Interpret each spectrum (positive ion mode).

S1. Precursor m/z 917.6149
Tall (50-100%) | 527.2988 [C31H43O7+], 471.2361 [C27H35O7+], 415.1738 [C23H27O7+]
Medium (10-50%) | 731.4146 [C44H59O9+], 675.3520 [C40H51O9+], 637.3023 [C36H45O10+], 619.2888 [C36H43O9+], 581.2371 [C32H37O10+], 563.2260 [C32H35O9+], 528.3032, 472.2400, 416.1767
Short (0-10%) | 583.3619 [C35H51O7+], 582.2411
What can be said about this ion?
Tentatively CC(C)(C)c1cc(CCC(=O)OCC(CO)(COC(=O)CCc2cc(C(C)(C)C)c(O)c(C(C)(C)C)c2)COC(=O)CCc2cc(C(C)(C)C)c(O)c(C(C)(C)C)c2)cc(C(C)(C)C)c1O (C56H84O10, [M+H]+). This scan alone may not settle the call. Observed at 522 s.
Candidates for C56H84O10 [M+H]+, with the chance of each: CC(C)(C)c1cc(CCC(=O)OCC(CO)(COC(=O)CCc2cc(C(C)(C)C)c(O)c(C(C)(C)C)c2)COC(=O)CCc2cc(C(C)(C)C)c(O)c(C(C)(C)C)c2)cc(C(C)(C)C)c1O (60%) | other (40%)

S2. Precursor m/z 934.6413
Tall (50-100%) | 527.2990 [C31H43O7+], 471.2354 [C27H35O7+], 415.1726 [C23H27O7+]
Medium (10-50%) | 731.4129, 693.3625 [C40H53O10+], 639.4233 [C39H59O7+], 637.3005 [C36H45O10+], 619.2842, 581.2374 [C32H37O10+], 563.2263, 528.3018, 472.2411, 416.1765, 219.1714
What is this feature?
Tentative composition C56H88NO10+. This ion alone may not settle the call. Observed at 524 s.

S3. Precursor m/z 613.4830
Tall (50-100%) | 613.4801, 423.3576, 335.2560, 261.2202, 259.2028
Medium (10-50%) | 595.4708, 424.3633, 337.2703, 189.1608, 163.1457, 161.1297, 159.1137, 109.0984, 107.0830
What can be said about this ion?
Composition C39H65O5+; not identified further. This scan alone may not settle the call. Much of the strong signal is not assigned to this ion. Observed at 525 s.

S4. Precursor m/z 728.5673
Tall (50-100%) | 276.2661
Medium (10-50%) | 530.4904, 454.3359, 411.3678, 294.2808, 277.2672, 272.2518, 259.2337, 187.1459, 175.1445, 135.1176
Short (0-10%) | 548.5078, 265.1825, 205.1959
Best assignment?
Composition C41H78NO9+; not identified further. This scan alone may not settle the call. Observed at 530 s.

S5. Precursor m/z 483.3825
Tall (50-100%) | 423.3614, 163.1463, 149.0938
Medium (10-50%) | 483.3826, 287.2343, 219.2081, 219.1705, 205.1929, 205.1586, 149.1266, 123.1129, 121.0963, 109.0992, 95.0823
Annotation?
Tentative composition C32H51O3+. This scan alone may not settle the call. Much of the strong signal is not assigned to this ion. Observed at 531 s.

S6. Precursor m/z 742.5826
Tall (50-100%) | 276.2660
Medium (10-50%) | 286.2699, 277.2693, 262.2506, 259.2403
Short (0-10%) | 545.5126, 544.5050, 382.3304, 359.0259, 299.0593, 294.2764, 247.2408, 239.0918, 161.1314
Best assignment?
Tentative composition C42H80NO9+. This scan alone may not settle the call. Observed at 543 s.

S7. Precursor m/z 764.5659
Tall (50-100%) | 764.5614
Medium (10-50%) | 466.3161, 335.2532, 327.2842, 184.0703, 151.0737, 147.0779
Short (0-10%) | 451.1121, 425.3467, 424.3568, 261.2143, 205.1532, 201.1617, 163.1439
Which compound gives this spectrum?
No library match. No confident formula. By mass alone: 163.1439 C7H19N2O2+. Observed at 543 s.

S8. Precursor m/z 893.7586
Tall (50-100%) | 429.3707 [C29H49O2+]
Medium (10-50%) | 430.3741, 165.0882
Short (0-10%) | 431.3763, 219.1351, 205.1201, 191.1027, 166.0918, 163.1089
What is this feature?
Composition C58H101O6+; not identified further. This scan alone may not settle the call. Observed at 545 s.

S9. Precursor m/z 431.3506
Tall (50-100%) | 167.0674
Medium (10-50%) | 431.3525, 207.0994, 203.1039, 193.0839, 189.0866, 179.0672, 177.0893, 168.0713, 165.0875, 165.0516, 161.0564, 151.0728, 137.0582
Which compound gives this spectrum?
Tentative composition C28H47O3+. Possibly formed in the source. Much of the strong signal is not assigned to this ion. Observed at 551 s.

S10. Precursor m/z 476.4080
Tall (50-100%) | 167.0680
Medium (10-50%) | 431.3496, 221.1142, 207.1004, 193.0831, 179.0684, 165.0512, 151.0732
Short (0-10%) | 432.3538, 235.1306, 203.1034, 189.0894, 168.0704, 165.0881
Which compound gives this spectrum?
Tentative composition C30H54NO3+. This scan alone may not settle the call. Much of the strong signal is not assigned to this ion. Observed at 551 s.

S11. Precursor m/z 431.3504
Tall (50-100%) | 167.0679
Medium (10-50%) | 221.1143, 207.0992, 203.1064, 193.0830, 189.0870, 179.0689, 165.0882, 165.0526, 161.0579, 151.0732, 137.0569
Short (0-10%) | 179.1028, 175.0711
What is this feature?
Tentative composition C28H47O3+. Possibly formed in the source. Much of the strong signal is not assigned to this ion. Observed at 552 s.

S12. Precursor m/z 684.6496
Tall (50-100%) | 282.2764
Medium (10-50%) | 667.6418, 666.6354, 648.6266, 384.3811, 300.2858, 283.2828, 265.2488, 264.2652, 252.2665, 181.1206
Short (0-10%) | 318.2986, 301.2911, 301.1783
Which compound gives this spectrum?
Composition C42H86NO5+; not identified further. This scan alone may not settle the call. Observed at 553 s.

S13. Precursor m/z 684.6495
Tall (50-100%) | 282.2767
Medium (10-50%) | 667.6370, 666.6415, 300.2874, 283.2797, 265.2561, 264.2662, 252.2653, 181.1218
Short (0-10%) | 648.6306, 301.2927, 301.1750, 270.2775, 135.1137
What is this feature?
Composition C42H86NO5+; not identified further. This scan alone may not settle the call. Observed at 553 s.

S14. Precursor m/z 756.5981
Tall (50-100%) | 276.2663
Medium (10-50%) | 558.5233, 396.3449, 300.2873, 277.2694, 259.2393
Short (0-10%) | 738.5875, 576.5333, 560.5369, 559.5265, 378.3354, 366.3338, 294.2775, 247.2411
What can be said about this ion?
Tentative composition C43H82NO9+. This ion alone may not settle the call. Observed at 555 s.

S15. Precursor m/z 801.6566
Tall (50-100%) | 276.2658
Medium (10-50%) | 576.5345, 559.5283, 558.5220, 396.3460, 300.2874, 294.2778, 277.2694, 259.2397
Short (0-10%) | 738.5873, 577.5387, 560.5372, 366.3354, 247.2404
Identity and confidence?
Tentative composition C45H89N2O9+. Observed at 555 s.

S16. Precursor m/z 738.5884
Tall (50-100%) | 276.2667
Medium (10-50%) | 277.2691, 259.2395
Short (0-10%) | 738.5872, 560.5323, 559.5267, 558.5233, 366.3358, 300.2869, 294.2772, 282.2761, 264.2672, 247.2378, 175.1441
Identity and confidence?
Composition C43H80NO8+; not identified further. This scan alone may not settle the call. Observed at 556 s.

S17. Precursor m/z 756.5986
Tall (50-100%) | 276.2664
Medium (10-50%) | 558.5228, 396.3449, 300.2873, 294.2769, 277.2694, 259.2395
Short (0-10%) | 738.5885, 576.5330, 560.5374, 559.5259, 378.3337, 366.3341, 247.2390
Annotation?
Tentative composition C43H82NO9+. This ion alone may not settle the call. Observed at 556 s.

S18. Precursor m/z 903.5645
Tall (50-100%) | 903.5608 [C55H75N4O7+ precursor], 885.5616
Medium (10-50%) | 901.5713, 887.5651, 886.5610 [C55H74N4O6+•], 675.3311 [C43H47O7+], 594.2805 [C35H38N4O5+•], 593.2766 [C35H37N4O5+], 592.2689 [C37H38NO6+], 591.2581 [C35H35N4O5+], 533.2559 [C33H33N4O3+]
Short (0-10%) | 635.4630, 623.2678, 219.1689
Identity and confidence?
C55H75N4O7+; most likely C55H74N4O7 as [M+H]+. No structure assigned. Class: Tetrapyrroles and derivatives. This scan alone may not settle the call. Observed at 569 s.

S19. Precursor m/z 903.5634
Tall (50-100%) | 627.2799 [C35H39N4O7+]
Medium (10-50%) | 903.5674 [C55H75N4O7+ precursor], 901.5473, 628.2820, 626.2715 [C35H38N4O7+•], 607.2598, 594.2831 [C37H40NO6+], 593.2732 [C35H37N4O5+], 568.2620, 567.2569 [C33H35N4O5+], 533.2538
Short (0-10%) | 885.5339, 609.2699 [C35H37N4O6+], 593.2368 [C34H33N4O6+]
Best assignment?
Tentative composition C55H75N4O7+. Class: Tetrapyrroles and derivatives. Observed at 579 s.

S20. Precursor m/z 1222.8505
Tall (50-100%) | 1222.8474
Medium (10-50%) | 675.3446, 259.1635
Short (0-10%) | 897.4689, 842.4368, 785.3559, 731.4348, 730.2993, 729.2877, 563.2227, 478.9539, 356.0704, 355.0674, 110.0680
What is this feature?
Likely siloxane background ion. This scan alone may not settle the call. Observed at 583 s.

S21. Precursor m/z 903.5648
Tall (50-100%) | 903.5621 [C55H75N4O7+ precursor], 592.2689 [C37H38NO6+], 591.2614 [C35H35N4O5+]
Medium (10-50%) | 885.5524 [C55H73N4O6+ loss of H2O], 610.2836, 609.2701 [C35H37N4O6+], 608.2669 [C37H38NO7+], 594.2748, 593.2728 [C35H37N4O5+], 548.2772, 533.2546, 521.2492, 520.2435 [C29H34N3O6+]
Short (0-10%) | 531.2416
Annotation?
C55H75N4O7+; most likely C55H74N4O7 as [M+H]+. No structure assigned. Class: Tetrapyrroles and derivatives. Observed at 596 s.

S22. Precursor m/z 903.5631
Tall (50-100%) | 903.5574 [C55H75N4O7+ precursor], 609.2646, 593.2743 [C35H37N4O5+], 592.2630, 591.2582 [C35H35N4O5+], 520.2441 [C29H34N3O6+]
Medium (10-50%) | 802.4603, 801.4584 [C49H61N4O6+], 625.2615, 607.2483, 594.2803, 548.2781 [C36H38NO4+], 533.2542, 519.2397
What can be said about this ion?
C55H75N4O7+; most likely C55H74N4O7 as [M+H]+. No structure assigned. Observed at 597 s.

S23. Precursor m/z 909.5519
Tall (50-100%) | 539.2411
Medium (10-50%) | 909.5407 [C55H74N4NaO6+ precursor], 615.2595, 609.2362 [C37H34N2NaO5+], 541.2523 [C30H36N3NaO5+•], 540.2441
Short (0-10%) | 906.5802, 628.2507, 627.2271, 616.2603, 610.2491, 583.2282, 549.2072, 175.1410
Identity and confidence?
C55H74N4NaO6+; most likely C55H74N4O6 as [M+Na]+. No structure assigned. Class: Tetrapyrroles and derivatives. This ion alone may not settle the call. Observed at 606 s.

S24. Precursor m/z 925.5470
Tall (50-100%) | 925.5469 [C55H74N4NaO7+ precursor], 697.2994 [C40H42N4NaO6+]
Medium (10-50%) | 923.5260, 699.3184 [C42H46NNaO7+•], 698.3055 [C42H45NNaO7+], 696.2921 [C42H43NNaO7+], 657.2710 [C37H38N4NaO6+], 647.2498, 645.2330 [C35H34N4NaO7+], 570.2164, 569.2181 [C33H30N4NaO4+], 555.2284 [C36H31N2O4+], 542.2246 [C29H33N3NaO6+], 539.2295
Annotation?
Tentative composition C55H74N4NaO7+. This ion alone may not settle the call. Observed at 621 s.

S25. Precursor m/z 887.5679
Tall (50-100%) | 887.5670 [C55H75N4O6+ precursor], 609.2693 [C35H37N4O6+]
Medium (10-50%) | 610.2755, 608.2662, 593.2748 [C35H37N4O5+], 550.2508, 549.2484 [C33H33N4O4+]
Short (0-10%) | 885.5441, 720.6539, 613.4736, 611.2758, 594.2780, 592.2713 [C37H38NO6+], 591.2410
What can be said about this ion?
Tentative composition C55H75N4O6+. Class: Tetrapyrroles and derivatives. This scan alone may not settle the call. Observed at 622 s.

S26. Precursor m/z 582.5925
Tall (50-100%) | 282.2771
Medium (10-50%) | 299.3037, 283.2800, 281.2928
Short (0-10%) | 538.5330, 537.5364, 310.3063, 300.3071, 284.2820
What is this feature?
Tentative composition C36H76N3O2+. This scan alone may not settle the call. Observed at 625 s.

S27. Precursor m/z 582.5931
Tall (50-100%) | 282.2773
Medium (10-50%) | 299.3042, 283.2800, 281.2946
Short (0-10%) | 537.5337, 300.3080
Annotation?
Tentative composition C36H76N3O2+. Observed at 627 s.

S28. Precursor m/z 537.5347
Tall (50-100%) | 282.2775 [C18H36NO+]
Medium (10-50%) | 299.3048 [C18H39N2O+], 283.2817, 281.2956 [C18H37N2+]
Short (0-10%) | 300.3056, 254.2421
Annotation?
[M+H]+ of C34H68N2O2; a weak lead is N-[2-(hexadecanoylamino)ethyl]hexadecanamide, CCCCCCCCCCCCCCCC(=O)NCCNC(=O)CCCCCCCCCCCCCCC or something close to it. Class: Fatty Acyls. Observed at 627 s.
Candidates for C34H68N2O2 [M+H]+, with the chance of each: N-[2-(hexadecanoylamino)ethyl]hexadecanamide, CCCCCCCCCCCCCCCC(=O)NCCNC(=O)CCCCCCCCCCCCCCC (68%) | other (32%)

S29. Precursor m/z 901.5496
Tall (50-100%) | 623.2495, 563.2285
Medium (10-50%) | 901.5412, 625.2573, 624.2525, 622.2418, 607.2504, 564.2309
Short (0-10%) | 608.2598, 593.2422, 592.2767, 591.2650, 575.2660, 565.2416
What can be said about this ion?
Likely siloxane background ion. This scan alone may not settle the call. Observed at 627 s.

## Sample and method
Sample origin: Atta texana
MS platform: maXis
Sample metadata: setting: fungus garden layer B; material: fungus garden; method: C18 reversed phase LC, maXis Q-TOF, ESI positive; extract: dichloromethane-methanol (2:1)
Dataset: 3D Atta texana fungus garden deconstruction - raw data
